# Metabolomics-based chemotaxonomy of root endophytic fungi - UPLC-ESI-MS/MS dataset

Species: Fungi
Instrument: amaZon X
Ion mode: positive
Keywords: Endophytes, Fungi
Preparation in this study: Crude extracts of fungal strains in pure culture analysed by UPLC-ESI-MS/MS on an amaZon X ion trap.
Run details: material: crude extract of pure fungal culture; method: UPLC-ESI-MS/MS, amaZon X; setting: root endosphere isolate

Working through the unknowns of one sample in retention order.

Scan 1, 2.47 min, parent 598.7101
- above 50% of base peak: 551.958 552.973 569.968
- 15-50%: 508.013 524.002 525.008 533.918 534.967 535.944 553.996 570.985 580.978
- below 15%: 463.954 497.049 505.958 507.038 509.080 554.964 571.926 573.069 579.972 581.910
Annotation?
Reads as inorganic or metal-containing ion.

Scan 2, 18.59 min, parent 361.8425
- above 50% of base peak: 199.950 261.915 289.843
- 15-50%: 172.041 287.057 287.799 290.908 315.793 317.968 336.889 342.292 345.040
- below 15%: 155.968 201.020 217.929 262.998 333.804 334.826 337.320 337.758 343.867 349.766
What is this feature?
Reads as inorganic or metal-containing ion.

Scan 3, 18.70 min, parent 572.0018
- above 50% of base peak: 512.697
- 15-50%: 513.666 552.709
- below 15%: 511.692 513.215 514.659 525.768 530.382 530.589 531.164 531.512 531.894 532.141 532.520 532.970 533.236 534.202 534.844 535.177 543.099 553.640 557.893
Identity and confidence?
Reads as inorganic or metal-containing ion.

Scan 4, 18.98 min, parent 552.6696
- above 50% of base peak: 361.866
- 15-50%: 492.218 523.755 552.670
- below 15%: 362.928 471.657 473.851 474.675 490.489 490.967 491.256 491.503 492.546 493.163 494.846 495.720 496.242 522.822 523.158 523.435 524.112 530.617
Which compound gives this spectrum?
Reads as inorganic or metal-containing ion.
